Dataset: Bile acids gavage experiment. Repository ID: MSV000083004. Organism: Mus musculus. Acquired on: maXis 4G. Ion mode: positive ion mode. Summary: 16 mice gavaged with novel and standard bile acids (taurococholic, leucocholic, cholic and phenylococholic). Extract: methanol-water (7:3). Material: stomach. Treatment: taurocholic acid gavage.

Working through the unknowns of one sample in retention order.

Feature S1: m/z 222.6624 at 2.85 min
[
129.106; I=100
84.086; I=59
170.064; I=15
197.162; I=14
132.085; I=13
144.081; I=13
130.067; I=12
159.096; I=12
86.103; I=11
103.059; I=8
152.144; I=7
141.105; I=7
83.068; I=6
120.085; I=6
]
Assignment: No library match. Formula: undetermined.

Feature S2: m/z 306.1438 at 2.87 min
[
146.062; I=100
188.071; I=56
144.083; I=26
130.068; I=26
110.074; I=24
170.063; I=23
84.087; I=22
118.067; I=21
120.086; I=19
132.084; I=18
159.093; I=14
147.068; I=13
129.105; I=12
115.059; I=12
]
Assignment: Tentative composition C15H20N3O4+. A better scan would help confirm this. Some main peaks are unassigned, so the spectrum may be mixed.

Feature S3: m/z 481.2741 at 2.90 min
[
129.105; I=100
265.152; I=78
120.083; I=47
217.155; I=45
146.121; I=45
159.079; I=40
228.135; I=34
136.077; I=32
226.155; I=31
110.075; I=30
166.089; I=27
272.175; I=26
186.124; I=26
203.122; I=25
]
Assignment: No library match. Formula: undetermined.

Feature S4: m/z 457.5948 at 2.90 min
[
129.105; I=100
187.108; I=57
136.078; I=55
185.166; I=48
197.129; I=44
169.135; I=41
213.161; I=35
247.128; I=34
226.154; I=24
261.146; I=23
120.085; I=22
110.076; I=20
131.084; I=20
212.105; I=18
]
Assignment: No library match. Formula: undetermined.

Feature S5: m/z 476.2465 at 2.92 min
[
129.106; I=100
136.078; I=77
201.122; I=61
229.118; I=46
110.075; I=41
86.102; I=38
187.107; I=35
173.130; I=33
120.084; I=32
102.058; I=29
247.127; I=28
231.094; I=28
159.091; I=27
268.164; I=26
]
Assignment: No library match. Formula: undetermined. Fragments with one fitting formula: 159.091 C10H11N2+.

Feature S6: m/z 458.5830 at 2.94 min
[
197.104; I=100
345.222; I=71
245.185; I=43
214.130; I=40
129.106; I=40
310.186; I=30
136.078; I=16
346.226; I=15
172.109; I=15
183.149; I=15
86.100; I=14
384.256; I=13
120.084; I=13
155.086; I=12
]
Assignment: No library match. Formula: undetermined. Fragments with one fitting formula: 155.086 C12H11+.

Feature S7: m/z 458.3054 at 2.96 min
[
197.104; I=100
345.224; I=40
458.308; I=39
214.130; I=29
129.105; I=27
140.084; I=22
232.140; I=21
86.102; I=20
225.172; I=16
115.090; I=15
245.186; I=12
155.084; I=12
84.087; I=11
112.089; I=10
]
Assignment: Likely formula C20H39N7O5 ([M+H]+, ion C20H40N7O5+). A better scan would help confirm this. Confidence 0.77.
Annotated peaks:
- 458.308 C20H40N7O5+ (precursor)
- 345.224 C14H29N6O4+
- 245.186 C12H25N2O3+
- 232.140 C8H18N5O3+
- 225.172 C11H21N4O+
- 214.130 C8H16N5O2+
- 197.104 C8H13N4O2+

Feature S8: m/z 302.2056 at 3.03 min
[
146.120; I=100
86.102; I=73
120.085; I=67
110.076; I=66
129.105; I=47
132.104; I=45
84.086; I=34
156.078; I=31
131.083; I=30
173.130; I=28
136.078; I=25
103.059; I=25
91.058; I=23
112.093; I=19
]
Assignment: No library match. Formula: undetermined.

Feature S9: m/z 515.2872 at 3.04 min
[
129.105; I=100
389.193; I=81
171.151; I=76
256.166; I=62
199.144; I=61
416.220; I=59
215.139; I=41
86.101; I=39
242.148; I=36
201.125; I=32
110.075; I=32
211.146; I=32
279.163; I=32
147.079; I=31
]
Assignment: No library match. Formula: undetermined.

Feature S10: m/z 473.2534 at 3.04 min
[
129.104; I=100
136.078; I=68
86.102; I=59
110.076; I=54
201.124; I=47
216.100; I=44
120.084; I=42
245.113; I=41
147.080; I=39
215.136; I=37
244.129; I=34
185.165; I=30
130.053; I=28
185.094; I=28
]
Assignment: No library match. Formula: undetermined.

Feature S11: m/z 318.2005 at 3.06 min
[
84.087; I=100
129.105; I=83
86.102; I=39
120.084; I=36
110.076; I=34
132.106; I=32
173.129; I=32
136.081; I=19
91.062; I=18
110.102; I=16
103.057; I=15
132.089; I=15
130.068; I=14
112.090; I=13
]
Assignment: Composition C14H28N3O5+; not identified further. A better scan would help confirm this. Some main peaks are unassigned, so the spectrum may be mixed.

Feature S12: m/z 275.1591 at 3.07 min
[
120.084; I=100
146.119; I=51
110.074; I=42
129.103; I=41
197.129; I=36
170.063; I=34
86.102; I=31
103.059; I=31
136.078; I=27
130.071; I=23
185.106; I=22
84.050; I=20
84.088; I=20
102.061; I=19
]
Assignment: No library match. Formula: undetermined. Precursor loses C5H7NO3 to 146.119, C6H10O4 to 129.103.

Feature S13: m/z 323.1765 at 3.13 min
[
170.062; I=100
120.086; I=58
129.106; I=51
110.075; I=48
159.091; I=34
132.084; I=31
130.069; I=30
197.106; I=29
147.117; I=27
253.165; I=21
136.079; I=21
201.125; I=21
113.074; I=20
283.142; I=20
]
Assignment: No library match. Formula: undetermined. Fragments with one fitting formula: 159.091 C10H11N2+, 147.117 C11H15+.

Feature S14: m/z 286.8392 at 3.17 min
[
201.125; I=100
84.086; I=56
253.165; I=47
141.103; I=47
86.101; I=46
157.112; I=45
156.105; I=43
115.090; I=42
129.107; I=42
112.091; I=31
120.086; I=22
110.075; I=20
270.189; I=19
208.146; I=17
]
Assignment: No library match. Formula: undetermined.

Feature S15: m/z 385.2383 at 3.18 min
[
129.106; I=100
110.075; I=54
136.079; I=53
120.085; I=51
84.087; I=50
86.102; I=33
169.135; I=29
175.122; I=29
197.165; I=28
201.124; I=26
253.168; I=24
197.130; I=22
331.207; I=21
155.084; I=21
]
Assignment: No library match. Formula: undetermined.

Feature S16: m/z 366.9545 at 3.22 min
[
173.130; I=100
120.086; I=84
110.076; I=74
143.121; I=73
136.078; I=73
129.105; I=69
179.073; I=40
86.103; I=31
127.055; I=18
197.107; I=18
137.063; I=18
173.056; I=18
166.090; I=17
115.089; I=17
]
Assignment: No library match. Formula: undetermined. Fragments with one fitting formula: 127.055 C10H7+.

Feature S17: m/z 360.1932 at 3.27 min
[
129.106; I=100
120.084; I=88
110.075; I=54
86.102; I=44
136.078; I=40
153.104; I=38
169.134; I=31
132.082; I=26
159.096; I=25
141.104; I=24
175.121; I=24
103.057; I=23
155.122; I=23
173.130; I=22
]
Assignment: Tentative composition C16H30N3O4S+. The call may need more than this one scan.

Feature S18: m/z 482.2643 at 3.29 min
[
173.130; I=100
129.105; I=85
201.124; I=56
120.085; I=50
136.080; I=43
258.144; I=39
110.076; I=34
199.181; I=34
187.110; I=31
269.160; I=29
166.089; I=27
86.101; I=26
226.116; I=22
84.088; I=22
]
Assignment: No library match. Formula: undetermined.

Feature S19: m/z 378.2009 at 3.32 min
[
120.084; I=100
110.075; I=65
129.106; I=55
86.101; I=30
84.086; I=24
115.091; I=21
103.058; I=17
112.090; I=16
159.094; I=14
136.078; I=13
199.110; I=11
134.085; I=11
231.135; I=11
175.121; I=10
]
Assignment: Tentative composition C19H28N3O5+. Some main peaks are unassigned, so the spectrum may be mixed.

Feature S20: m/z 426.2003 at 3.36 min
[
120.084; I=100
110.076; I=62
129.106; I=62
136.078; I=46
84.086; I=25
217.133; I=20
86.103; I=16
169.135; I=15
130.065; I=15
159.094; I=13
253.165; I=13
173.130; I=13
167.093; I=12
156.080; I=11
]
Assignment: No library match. Formula: undetermined. Fragments with one fitting formula: 156.080 C11H10N+, 130.065 C9H8N+.

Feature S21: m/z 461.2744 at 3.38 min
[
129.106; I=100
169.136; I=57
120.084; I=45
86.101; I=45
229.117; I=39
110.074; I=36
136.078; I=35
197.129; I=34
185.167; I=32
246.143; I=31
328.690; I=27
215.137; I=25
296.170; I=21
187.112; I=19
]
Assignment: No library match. Formula: undetermined.

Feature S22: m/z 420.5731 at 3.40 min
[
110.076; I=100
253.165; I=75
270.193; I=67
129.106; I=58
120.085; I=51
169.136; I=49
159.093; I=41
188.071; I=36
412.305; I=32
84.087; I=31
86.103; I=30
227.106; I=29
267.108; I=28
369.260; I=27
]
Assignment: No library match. Formula: undetermined.

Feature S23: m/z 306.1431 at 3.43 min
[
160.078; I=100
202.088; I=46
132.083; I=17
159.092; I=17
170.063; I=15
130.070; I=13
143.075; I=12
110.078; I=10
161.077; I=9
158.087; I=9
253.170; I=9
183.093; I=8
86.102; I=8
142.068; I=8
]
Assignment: Likely formula C15H19N3O4 ([M+H]+, ion C15H20N3O4+). Some main peaks are unassigned, so the spectrum may be mixed.

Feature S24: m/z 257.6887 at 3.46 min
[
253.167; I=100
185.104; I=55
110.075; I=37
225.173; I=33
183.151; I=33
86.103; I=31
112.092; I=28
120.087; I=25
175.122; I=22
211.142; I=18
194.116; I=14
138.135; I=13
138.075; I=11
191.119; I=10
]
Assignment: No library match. Formula: undetermined.

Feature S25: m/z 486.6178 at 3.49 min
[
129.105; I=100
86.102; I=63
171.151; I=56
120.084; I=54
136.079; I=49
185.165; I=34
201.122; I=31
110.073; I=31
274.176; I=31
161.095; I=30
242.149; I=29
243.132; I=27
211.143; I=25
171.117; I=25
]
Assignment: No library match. Formula: undetermined. Fragments with one fitting formula: 171.117 C13H15+.

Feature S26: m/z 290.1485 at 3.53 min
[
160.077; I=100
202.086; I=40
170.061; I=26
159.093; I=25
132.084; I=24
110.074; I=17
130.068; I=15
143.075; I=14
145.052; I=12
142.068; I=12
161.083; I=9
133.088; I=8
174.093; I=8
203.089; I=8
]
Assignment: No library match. Formula candidates: C15H20N3O3+ (score 0.42, explains 47%).

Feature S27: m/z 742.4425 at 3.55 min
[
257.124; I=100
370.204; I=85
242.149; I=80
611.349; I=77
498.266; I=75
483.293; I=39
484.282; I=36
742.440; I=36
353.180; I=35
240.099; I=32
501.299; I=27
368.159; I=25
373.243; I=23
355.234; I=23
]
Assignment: Likely formula C33H59N9O10 ([M+H]+, ion C33H60N9O10+). Confidence 0.83.
Annotated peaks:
- 742.440 C33H60N9O10+ (precursor)
- 611.349 C27H47N8O8+
- 242.149 C11H20N3O3+

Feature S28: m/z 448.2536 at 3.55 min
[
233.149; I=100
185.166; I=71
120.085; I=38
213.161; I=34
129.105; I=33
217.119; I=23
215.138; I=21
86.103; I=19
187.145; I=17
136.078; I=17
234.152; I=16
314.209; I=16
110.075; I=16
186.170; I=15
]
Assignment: Tentative composition C22H34N5O5+. This ion alone may not settle the call. Confidence 0.66.
Annotated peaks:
- 233.149 C10H21N2O4+
- 217.119 C9H17N2O4+
- 215.138 C10H19N2O3+
- 213.161 C11H21N2O2+
- 187.145 C9H19N2O2+
- 185.166 C10H21N2O+

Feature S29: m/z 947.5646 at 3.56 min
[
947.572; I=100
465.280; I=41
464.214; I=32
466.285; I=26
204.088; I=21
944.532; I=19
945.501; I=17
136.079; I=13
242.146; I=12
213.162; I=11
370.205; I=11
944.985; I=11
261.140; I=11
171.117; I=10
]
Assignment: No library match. Formula: undetermined. Fragments with one fitting formula: 171.117 C13H15+.
